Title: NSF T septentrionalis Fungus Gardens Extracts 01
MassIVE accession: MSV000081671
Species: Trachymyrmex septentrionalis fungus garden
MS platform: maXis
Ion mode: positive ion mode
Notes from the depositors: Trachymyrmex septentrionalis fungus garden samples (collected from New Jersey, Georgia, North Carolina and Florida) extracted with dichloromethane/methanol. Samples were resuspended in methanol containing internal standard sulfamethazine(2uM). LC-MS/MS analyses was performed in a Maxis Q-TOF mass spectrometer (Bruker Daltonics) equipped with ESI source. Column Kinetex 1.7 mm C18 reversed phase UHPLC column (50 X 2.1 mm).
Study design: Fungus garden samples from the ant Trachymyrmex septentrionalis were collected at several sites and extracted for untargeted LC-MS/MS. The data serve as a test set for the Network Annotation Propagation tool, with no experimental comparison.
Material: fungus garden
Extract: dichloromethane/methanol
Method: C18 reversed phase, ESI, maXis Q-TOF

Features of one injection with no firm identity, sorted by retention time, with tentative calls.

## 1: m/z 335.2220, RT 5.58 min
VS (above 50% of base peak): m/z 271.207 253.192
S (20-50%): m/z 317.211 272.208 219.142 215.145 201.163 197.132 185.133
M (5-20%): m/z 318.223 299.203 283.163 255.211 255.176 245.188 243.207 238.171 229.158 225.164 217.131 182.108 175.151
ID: C20H31O4+; most likely C20H30O4 as [M+H]+. No structure assigned.

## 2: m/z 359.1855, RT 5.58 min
VS (above 50% of base peak): m/z 299.163 [C19H23O3+] 253.158 [C18H21O+] 231.102 [C14H15O3+]
S (20-50%): m/z 329.173 [C20H25O4+] 300.170 243.105 239.157 217.087 [C13H13O3+] 211.146 201.091 [C13H13O2+] 191.070 [C11H11O3+]
M (5-20%): m/z 313.179 [C20H25O3+] 293.155 244.133 241.122 [C16H17O2+] 232.106 211.114 210.142 204.138 197.094 185.099 177.065
ID: C21H27O5+; most likely C21H26O5 as [M+H]+. No structure assigned.

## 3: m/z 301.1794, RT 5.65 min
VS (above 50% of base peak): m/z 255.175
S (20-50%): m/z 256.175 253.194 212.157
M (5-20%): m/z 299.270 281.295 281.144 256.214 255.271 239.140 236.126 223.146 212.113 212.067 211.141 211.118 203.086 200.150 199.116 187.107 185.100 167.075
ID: Composition C19H25O3+; not identified further.

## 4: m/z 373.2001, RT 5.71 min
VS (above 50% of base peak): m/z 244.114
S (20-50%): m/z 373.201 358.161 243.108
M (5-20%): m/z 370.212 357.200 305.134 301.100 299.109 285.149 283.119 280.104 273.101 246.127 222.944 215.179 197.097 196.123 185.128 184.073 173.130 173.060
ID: Best ion formula, uncertain: C22H29O5+. Much of the strong signal is not assigned to this ion.

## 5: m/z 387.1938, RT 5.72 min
VS (above 50% of base peak): m/z 331.131 [C15H24O6P+] 175.015 [C6H8O4P+]
S (20-50%): m/z 275.066 [C11H16O6P+]
M (5-20%): m/z 332.136 276.068 231.080 227.048 [C10H12O4P+] 176.018
W (below 5%): m/z 333.141 326.194 325.173 325.141 269.173 243.209 232.075 228.050 227.107 220.141 205.101 201.042 181.114 181.025
ID: Best ion formula, uncertain: C19H32O6P+.
Ranked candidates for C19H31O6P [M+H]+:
CC(C)(C)c1ccc(OP2(=O)OCC(CO)(CO)CO2)c(C(C)(C)C)c1 (in silico): 0.18
not listed: 0.82

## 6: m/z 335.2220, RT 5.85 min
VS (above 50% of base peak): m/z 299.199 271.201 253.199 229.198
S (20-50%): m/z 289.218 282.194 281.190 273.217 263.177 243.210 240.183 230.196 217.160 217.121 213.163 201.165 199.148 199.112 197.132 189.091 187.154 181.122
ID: Composition C20H31O4+; not identified further. Much of the strong signal is not assigned to this ion.

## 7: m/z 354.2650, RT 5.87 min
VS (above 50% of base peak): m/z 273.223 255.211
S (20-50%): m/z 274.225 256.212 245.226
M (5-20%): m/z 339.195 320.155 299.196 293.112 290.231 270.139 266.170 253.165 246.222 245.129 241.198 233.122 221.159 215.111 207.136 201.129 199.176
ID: Best ion formula, uncertain: C20H36NO4+.

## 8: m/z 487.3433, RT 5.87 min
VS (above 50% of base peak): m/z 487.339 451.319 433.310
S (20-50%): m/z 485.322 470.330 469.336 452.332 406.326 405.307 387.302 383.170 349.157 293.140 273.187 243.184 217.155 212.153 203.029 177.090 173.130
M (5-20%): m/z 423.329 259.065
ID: Best ion formula, uncertain: C30H47O5+.

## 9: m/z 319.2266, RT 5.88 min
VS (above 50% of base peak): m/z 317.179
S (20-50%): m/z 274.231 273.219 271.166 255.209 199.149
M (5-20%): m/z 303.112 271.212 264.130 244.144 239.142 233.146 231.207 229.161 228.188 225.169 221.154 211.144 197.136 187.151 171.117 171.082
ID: Composition C20H31O3+; not identified further. Much of the strong signal is not assigned to this ion.

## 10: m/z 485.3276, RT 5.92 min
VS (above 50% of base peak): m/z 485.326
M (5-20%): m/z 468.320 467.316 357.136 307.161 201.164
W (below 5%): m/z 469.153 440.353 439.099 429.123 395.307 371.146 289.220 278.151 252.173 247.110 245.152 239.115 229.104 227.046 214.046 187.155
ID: Best ion formula, uncertain: C30H45O5+. A better scan would help confirm this.

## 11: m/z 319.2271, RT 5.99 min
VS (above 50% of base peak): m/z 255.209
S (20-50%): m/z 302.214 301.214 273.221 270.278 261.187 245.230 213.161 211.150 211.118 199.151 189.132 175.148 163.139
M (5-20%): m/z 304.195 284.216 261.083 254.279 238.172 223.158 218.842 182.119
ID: C20H31O3+; most likely C20H30O3 as [M+H]+. No structure assigned. Much of the strong signal is not assigned to this ion.

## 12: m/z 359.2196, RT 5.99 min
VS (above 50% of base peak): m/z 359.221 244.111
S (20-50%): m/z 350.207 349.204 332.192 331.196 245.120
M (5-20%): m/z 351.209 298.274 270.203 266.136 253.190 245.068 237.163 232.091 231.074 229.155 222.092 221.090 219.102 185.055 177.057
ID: Best ion formula, uncertain: C20H32NaO4+. A better scan would help confirm this. Much of the strong signal is not assigned to this ion.

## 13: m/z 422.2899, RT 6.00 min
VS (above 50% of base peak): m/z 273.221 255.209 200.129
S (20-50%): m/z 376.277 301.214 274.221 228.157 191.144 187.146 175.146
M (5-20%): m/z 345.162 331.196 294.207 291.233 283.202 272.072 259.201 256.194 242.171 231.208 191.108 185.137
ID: Composition C24H40NO5+; not identified further. Much of the strong signal is not assigned to this ion.

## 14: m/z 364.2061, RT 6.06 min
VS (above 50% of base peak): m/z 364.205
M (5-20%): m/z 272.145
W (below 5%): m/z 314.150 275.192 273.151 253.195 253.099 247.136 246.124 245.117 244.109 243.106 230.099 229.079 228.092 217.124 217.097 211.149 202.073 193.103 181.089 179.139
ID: Best ion formula, uncertain: C27H26N+. A better scan would help confirm this.

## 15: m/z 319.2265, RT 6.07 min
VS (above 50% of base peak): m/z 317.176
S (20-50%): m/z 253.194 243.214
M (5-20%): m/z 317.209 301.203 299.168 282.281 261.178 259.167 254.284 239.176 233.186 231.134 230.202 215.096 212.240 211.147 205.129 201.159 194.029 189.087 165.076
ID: Best ion formula, uncertain: C20H31O3+. Much of the strong signal is not assigned to this ion.

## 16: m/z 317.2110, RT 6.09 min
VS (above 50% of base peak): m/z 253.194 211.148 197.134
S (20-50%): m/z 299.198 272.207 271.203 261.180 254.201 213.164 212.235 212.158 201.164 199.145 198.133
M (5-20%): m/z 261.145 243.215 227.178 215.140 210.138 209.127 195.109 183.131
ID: C20H29O3+; most likely C20H28O3 as [M+H]+. No structure assigned.

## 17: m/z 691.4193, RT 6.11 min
VS (above 50% of base peak): m/z 357.204 [C20H30NaO4+]
S (20-50%): m/z 329.207 [C19H30NaO3+]
M (5-20%): m/z 375.211 [C29H27+] 359.221 [C22H31O4+] 358.202 184.071
W (below 5%): m/z 689.387 689.325 688.418 376.219 360.220 356.186 355.190 330.216 319.219 255.212 252.163 202.170 201.165 [C15H21+] 201.095 185.076 184.119
ID: Best ion formula, uncertain: C40H60NaO8+. A better scan would help confirm this.

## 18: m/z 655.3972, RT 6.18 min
VS (above 50% of base peak): m/z 339.193 [C20H28NaO3+] 321.182 [C20H26NaO2+]
M (5-20%): m/z 340.197 337.234 [C18H34NaO4+] 322.187
W (below 5%): m/z 337.108 323.185
ID: Best ion formula, uncertain: C40H56NaO6+.

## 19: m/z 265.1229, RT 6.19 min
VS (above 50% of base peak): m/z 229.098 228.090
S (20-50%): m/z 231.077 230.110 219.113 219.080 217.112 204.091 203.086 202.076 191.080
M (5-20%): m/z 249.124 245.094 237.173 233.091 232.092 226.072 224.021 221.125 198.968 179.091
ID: Best ion formula, uncertain: C18H17O2+. A better scan would help confirm this. Much of the strong signal is not assigned to this ion.

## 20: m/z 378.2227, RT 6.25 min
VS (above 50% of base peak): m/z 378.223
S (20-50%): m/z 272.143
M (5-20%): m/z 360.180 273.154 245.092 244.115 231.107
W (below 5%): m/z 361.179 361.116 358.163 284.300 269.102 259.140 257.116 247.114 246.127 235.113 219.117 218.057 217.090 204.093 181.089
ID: Best ion formula, uncertain: C28H28N+. A better scan would help confirm this.

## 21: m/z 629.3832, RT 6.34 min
VS (above 50% of base peak): m/z 315.195 [C20H27O3+]
M (5-20%): m/z 316.198 269.192 187.112 [C13H15O+]
W (below 5%): m/z 627.389 393.189 317.208 247.088 199.114 188.112
ID: C40H53O6+; most likely C20H26O3 as [2M+H]+. No structure assigned. This ion alone may not settle the call.

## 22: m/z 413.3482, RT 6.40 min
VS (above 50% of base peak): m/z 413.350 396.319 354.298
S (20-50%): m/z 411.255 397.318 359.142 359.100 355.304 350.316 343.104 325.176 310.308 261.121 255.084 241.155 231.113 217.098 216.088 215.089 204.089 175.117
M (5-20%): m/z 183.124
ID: Best ion formula, uncertain: C22H45N4O3+. A better scan would help confirm this.
